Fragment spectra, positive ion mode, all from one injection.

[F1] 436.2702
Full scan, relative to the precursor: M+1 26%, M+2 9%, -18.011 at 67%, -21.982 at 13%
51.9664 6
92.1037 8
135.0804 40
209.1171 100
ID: Tentative composition C24H38NO6+. Another ion of the same compound would help confirm this. Retention time: 3.4 min. Energy setting: 30.

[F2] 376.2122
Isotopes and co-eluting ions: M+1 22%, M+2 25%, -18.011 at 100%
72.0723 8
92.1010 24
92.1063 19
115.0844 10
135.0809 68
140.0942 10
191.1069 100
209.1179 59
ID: Assigned ions: 209.1179 C12H17O3+, 191.1069 C12H15O2+, 135.0809 C9H11O+. Likely Bisphenol A (2,3-dihydroxypropyl) glycidyl ether, CC(C)(c1ccc(OCC(O)CO)cc1)c1ccc(OCC2CO2)cc1 (C21H26O5, [M+NH4]+). Likely class: Benzene and substituted derivatives. Retention time: 3.3 min. Energy setting: 30.
Possible structures for C21H26O5 [M+NH4]+ (probability): Bisphenol A (2,3-dihydroxypropyl) glycidyl ether, CC(C)(c1ccc(OCC(O)CO)cc1)c1ccc(OCC2CO2)cc1: 0.86; something else: 0.14

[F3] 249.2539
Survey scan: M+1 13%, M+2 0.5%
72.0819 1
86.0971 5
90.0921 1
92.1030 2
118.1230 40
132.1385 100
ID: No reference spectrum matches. Formula: undetermined. By mass alone: 132.1385 C7H18NO+, 118.1230 C6H16NO+. Retention time: 3.3 min. Energy setting: 30.

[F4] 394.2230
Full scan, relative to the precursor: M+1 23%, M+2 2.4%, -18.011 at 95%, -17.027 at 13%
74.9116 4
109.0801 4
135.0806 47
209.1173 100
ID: Ion formula C21H32NO6+; adduct and structure open. A better scan would help confirm this. Retention time: 3.3 min. Energy setting: 30.

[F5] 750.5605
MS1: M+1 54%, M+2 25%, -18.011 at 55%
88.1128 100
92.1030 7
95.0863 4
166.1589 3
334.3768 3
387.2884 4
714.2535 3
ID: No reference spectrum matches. Candidate ion formulas, none certain: C42H76N3O8+ (64% of fragment height). By mass alone: 88.1128 C5H14N+. Retention time: 3.4 min. Energy setting: 30.

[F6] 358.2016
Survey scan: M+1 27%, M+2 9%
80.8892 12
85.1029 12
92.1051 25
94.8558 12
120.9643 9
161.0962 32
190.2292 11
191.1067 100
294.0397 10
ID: Ion formula C21H28NO4+; adduct and structure open. A better scan would help confirm this. Retention time: 3.3 min. Energy setting: 30.

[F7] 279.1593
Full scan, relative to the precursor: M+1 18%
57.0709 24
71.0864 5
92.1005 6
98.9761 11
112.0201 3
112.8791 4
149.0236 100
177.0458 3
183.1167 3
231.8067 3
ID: Fragments: 149.0236 C8H5O3+, 71.0864 C5H11+, 57.0709 C4H9+. [M+H]+ of C16H22O4; best candidate, uncertain: MEHP, CCCCC(CC)COC(=O)c1ccccc1C(=O)O. Retention time: 3.3 min. Energy setting: 30.
Possible structures for C16H22O4 [M+H]+ (probability): MEHP, CCCCC(CC)COC(=O)c1ccccc1C(=O)O: 0.54; Dibutyl phthalate, CCCCOC(=O)c1ccccc1C(=O)OCCCC: 0.08; Octyl hydrogen phthalate, CCCCCCCCOC(=O)c1ccccc1C(=O)O: 0.06; Diisobutyl phthalate, CC(C)COC(=O)c1ccccc1C(=O)OCC(C)C: 0.04; something else: 0.28

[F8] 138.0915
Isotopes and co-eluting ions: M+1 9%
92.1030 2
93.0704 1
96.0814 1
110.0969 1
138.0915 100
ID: Ion formula C8H12NO+; adduct and structure open. A better scan would help confirm this. Retention time: 3.3 min. Energy setting: 30.

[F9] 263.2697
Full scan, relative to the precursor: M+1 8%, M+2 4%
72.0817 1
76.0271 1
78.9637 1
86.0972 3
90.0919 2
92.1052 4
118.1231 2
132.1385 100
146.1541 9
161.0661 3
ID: Tentative composition C14H35N2O2+. A better scan would help confirm this. Retention time: 3.3 min. Energy setting: 30.

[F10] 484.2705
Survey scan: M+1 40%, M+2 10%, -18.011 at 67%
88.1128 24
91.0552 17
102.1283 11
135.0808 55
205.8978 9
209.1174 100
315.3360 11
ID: Ion formula C28H38NO6+; adduct and structure open. A better scan would help confirm this. Retention time: 3.4 min. Energy setting: 30.

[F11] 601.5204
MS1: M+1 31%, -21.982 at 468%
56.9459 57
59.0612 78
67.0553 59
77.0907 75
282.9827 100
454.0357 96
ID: Ion formula C39H69O4+; adduct and structure open. A better scan would help confirm this. Some main peaks are unassigned, so the spectrum may be mixed. Retention time: 3.4 min. Energy setting: 30.

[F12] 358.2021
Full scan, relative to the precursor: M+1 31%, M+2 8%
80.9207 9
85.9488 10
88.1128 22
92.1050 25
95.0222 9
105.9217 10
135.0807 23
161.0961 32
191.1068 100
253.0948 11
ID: Ion formula C21H28NO4+; adduct and structure open. A better scan would help confirm this. Retention time: 3.4 min. Energy setting: 30.

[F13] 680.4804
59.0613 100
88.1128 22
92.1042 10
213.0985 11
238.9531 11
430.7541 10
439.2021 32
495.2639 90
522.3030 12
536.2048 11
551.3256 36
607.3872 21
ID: Ion formula C42H67NO4P+; adduct and structure open. Another ion of the same compound would help confirm this. The spectrum may be mixed. Retention time: 3.2 min. Energy setting: 30.

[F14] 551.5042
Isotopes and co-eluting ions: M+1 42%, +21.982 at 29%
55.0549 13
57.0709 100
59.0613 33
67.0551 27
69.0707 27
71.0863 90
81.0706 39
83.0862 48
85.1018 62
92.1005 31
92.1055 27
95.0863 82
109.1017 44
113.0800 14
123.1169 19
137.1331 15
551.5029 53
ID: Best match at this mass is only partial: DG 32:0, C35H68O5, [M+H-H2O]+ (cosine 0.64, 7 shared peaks). Candidate ion formulas, none certain: C35H67O4+ (79% of fragment height); C36H63N4+ (85% of fragment height). Assuming C35H67O4+: main product ions: 95.0863 C7H11+, 71.0863 C5H11+, 57.0709 C4H9+. Retention time: 3.3 min. Energy setting: 30.

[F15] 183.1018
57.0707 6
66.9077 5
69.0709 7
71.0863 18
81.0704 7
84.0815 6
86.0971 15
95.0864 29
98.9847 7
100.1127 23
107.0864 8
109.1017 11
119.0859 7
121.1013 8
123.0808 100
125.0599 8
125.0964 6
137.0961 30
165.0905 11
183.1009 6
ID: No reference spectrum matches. Formula: undetermined. Precursor loses C2H4O2 to 123.0808. By mass alone: 109.1017 C8H13+, 95.0864 C7H11+, 71.0863 C5H11+. The spectrum may be mixed. Retention time: 3.3 min. Energy setting: 30.

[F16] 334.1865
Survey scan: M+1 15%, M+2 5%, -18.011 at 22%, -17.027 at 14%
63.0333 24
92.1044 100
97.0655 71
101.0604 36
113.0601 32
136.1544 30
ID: Fragments: 113.0601 C6H9O2+, 101.0604 C5H9O2+, 97.0655 C6H9O+. Tentative composition C15H28NO7+. Some main peaks are unassigned, so the spectrum may be mixed. Retention time: 3.4 min. Energy setting: 30.

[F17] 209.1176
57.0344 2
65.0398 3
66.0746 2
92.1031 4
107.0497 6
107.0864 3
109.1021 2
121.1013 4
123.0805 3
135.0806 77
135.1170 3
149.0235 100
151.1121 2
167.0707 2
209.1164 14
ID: Assigned ions: 135.0806 C9H11O+, 107.0497 C7H7O+. Ion formula C12H17O3+; adduct and structure open. May be an in-source fragment. Some main peaks are unassigned, so the spectrum may be mixed. The spectrum may be mixed. Retention time: 3.3 min. Energy setting: 30.

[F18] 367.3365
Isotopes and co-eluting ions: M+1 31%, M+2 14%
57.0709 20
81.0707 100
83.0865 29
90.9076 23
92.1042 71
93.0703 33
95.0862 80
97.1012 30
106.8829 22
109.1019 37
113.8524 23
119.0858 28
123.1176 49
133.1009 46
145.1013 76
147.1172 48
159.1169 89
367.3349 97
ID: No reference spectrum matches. Formula: undetermined. By mass alone: 145.1013 C11H13+, 95.0862 C7H11+, 81.0707 C6H9+. Retention time: 3.3 min. Energy setting: 30.

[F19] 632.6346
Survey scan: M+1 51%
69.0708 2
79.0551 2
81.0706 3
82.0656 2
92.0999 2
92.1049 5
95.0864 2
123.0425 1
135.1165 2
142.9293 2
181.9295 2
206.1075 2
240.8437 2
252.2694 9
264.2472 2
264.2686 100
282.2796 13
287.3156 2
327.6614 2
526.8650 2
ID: Ion formula C42H82NO2+; adduct and structure open. A better scan would help confirm this. Retention time: 3.2 min. Energy setting: 30.

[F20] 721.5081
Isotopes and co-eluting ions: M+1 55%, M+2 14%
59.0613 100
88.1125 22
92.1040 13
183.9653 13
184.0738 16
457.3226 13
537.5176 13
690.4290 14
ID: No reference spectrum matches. Formula: undetermined. By mass alone: 88.1125 C5H14N+, 59.0613 C2H7N2+. Retention time: 3.4 min. Energy setting: 30.

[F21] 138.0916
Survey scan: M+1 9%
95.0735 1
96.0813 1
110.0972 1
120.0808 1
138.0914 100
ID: Peaks explained: 120.0808 C8H10N+, 110.0972 C7H12N+, 96.0813 C6H10N+. C8H12NO+; most likely C8H11NO as [M+H]+. No structure assigned. Retention time: 3.4 min. Energy setting: 30.

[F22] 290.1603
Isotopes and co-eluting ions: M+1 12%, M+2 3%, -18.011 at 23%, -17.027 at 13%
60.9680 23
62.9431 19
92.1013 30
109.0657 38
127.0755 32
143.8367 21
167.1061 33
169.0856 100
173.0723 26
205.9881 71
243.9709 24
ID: Tentative composition C13H24NO6+. The call may need more than this one scan. Retention time: 3.4 min. Energy setting: 30.

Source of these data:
Sample origin: Homo sapiens
Instrument: Thermo Q Exactive Orbitrap
Extract: methanol
Material: melanoma cells
Method: positive ion mode, C18 reversed phase
Strain: A375
Run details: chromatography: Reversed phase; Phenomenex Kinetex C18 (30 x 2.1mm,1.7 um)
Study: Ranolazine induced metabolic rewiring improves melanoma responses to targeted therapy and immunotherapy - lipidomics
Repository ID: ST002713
